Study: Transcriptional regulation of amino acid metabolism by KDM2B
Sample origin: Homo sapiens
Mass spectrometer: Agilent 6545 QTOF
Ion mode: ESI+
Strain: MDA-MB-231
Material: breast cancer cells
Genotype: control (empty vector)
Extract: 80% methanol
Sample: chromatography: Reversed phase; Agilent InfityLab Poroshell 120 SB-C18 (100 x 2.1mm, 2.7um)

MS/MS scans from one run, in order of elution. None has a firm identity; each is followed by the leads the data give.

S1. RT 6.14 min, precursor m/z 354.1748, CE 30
strong (>30%): 160.0601 [C6H10NO4+ (C8H18O5 lost)]
medium (5-30%): 114.0552 [C5H8NO2+] 142.0501 [C6H8NO3+]
weak (<5%): 56.0502 89.0604 161.0645
Assignment: Tentatively O=C(O)COCC(=O)NCCOCCOCCOCCOCCO (C14H27NO9, [M+H]+). Likely class: Carboxylic acids and derivatives. (p = 0.51).
Candidates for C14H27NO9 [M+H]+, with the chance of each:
  O=C(O)COCC(=O)NCCOCCOCCOCCOCCO: 0.51
  other: 0.49

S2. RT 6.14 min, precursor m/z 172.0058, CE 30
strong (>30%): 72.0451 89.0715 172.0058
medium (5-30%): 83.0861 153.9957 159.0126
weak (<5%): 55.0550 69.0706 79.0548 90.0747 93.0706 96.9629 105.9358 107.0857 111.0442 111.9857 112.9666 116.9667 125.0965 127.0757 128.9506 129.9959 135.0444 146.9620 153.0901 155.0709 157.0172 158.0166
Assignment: Tentative composition C6H6NO3S+. The call may need more than this one scan.

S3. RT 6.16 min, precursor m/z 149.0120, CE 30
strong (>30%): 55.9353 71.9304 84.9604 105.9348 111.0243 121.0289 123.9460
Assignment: Likely inorganic or metal-containing ion. (p = 0.80)

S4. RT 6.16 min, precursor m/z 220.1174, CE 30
strong (>30%): 97.0653 [C6H9O+ (C3H9NO4 lost)] 115.0754 [C6H11O2+ (C3H7NO3 lost)] 125.0593 [C7H9O2+ (C2H9NO3 lost)] 143.0702 [C7H11O3+ (C2H7NO2 lost)] 157.0868 [C8H13O3+ (CH5NO2 lost)] 167.1066
medium (5-30%): 57.0704 [C4H9+ (C5H9NO5 lost)] 58.0659 90.0555 95.0862 [C7H11+ (C2H7NO5 lost)] 101.0602 [C5H9O2+ (C4H9NO3 lost)] 111.0809 [C7H11O+ (C2H7NO4 lost)] 117.0544 [C5H9O3+ (C4H9NO2 lost)] 121.1009 123.0802 [C8H11O+ (CH7NO4 lost)] 127.0757 [C7H11O2+ (C2H7NO3 lost)] 128.8786 137.1069 139.0753 [C8H11O2+ (CH7NO3 lost)] 141.0023 160.0409 161.0965 171.0642 175.0961 [C8H15O4+ (CH3NO lost)] 176.1423 185.1163 203.0926 [C9H15O5+ (NH3 lost)] 205.1589
Assignment: Ion C9H18NO5+, likely [M+NH4]+ of C9H14O5; structure open. (p = 0.94)

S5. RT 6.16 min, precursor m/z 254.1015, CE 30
strong (>30%): 136.0758 [C8H10NO+ tyrosine immonium] 208.0969 [C11H14NO3+ (CH2O2 lost)]
medium (5-30%): 161.0967 [C11H13O+ (CH3NO4 lost)] 165.0546 [C9H9O3+ (piece *C(Cc1ccc(O)cc1)C(=O)O)] 182.0798
weak (<5%): 57.0708 65.9625 87.0442 98.9844 109.9853 119.0494 137.0795 147.0804 197.1172 198.9941 209.0999 240.9373
Assignment: [M+H]+ of C12H15NO5, probably N-Lactoyl-tyrosine (N-Lac-Tyr), CC(O)C(=O)NC(Cc1ccc(O)cc1)C(=O)O. Likely class: Carboxylic acids and derivatives. (p = 0.89).
Candidates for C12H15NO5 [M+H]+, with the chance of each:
  N-Lactoyl-tyrosine (N-Lac-Tyr), CC(O)C(=O)NC(Cc1ccc(O)cc1)C(=O)O: 0.89
  other: 0.11

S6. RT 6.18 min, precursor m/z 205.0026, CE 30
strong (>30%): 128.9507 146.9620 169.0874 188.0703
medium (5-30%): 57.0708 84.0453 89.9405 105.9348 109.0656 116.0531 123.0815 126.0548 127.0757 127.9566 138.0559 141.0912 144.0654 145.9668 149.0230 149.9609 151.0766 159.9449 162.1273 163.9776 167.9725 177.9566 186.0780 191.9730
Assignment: Reads as iron adduct ion (FeC5H11NO4+). (p = 0.96)

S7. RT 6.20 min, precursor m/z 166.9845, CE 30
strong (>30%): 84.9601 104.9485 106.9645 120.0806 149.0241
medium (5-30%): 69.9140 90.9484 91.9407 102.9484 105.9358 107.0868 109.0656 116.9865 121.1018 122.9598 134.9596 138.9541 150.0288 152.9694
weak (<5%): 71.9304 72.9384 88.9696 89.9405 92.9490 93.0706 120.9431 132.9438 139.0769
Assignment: Likely inorganic or metal-containing ion. (p = 0.80)

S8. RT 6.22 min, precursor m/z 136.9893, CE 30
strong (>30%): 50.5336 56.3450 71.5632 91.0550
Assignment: Reads as iron adduct ion (FeC2H9O3+). A better scan would help confirm this. (p = 0.95)

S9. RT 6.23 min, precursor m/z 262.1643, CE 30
strong (>30%): 101.0603 [C5H9O2+ (C7H15NO3 lost)] 169.0867 [C9H13O3+ (C3H11NO2 lost)]
medium (5-30%): 56.0506 69.9656 97.0653 [C6H9O+ (C6H15NO4 lost)] 104.0533 109.0656 [C7H9O+ (C5H15NO4 lost)] 116.0531 121.1009 [C9H13+ (C3H11NO5 lost)] 123.0815 [C8H11O+ (C4H13NO4 lost)] 146.9958 153.0560 159.9737 167.0698 179.1173 185.0805 [C9H13O4+ (C3H11NO lost)] 209.0799 215.9124 222.7855 227.0920 245.1053
Assignment: Ion C12H24NO5+, likely [M+NH4]+ of C12H20O5; structure open. (p = 0.81)

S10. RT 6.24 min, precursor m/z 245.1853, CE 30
strong (>30%): 86.0969 [C5H12N+ (C7H13NO3 lost)]
medium (5-30%): 110.0609 [C6H8NO+ (C6H17NO2 lost)]
weak (<5%): 57.0708 69.0706 74.0976 87.1004 103.9246 109.0656 113.0350 123.0802 132.1017 153.0542 158.7981 165.0906 167.1066 169.0868 181.0864 183.9135 199.1806 226.1795
Assignment: [M+H]+ of C12H24N2O3; a weak lead is H-Leu-Ile-OH, CCC(C)C(NC(=O)C(N)CC(C)C)C(=O)O or something close to it. Likely class: Carboxylic acids and derivatives. (p = 0.51).
Candidates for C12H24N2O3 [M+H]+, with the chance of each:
  Isoleucylisoleucine, CCC(C)C(N)C(=O)NC(C(=O)O)C(C)CC: 0.06
  Leucylleucine, CC(C)CC(N)C(=O)NC(CC(C)C)C(=O)O: 0.05
  H-Leu-Ile-OH, CCC(C)C(NC(=O)C(N)CC(C)C)C(=O)O: 0.05
  H-Ile-Leu-OH, CCC(C)C(N)C(=O)NC(CC(C)C)C(=O)O: 0.04
  other: 0.80

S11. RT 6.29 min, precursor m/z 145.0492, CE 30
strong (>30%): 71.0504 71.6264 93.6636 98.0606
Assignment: Tentative composition C6H9O4+. A better scan would help confirm this.

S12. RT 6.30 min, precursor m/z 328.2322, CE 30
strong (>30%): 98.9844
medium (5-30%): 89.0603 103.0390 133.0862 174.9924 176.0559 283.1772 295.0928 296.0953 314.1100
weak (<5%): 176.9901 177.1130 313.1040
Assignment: Tentative composition C14H34NO7+. Much of the strong signal is not assigned to this ion. The spectrum may be mixed.

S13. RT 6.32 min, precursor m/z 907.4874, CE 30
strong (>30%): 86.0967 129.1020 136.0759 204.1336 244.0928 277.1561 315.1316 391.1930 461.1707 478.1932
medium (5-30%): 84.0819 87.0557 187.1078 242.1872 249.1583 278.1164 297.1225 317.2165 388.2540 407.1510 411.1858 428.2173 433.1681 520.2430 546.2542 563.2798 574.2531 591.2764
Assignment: Low-mass fragments fit 136.0759 C8H10NO+, 87.0557 C3H7N2O+, 86.0967 C5H12N+.

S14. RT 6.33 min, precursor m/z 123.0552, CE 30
strong (>30%): 123.0556 [C6H7N2O+ (precursor)]
medium (5-30%): 80.0502 [C5H6N+ (HNCO lost)]
weak (<5%): 61.8864 67.0551 [C5H7+ (CN2O lost)] 78.0349 [C5H4N+ (CH3NO lost)] 79.0549 90.9044 95.0492 96.0449 [C5H6NO+ (HCN lost)] 105.1318
Assignment: Likely Nicotinamide, NC(=O)c1cccnc1 or a close isomer (C6H6N2O, [M+H]+). Likely class: Pyridines and derivatives. (p = 0.70).
Candidates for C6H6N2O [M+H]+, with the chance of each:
  Nicotinamide, NC(=O)c1cccnc1: 0.43
  Isonicotinamide, NC(=O)c1ccncc1: 0.05
  other: 0.52

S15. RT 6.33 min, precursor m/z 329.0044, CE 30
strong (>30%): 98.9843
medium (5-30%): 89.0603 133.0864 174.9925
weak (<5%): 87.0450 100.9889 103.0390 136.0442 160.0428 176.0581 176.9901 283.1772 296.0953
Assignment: Low-mass fragments fit 89.0603 C4H9O2+. The spectrum may be mixed.
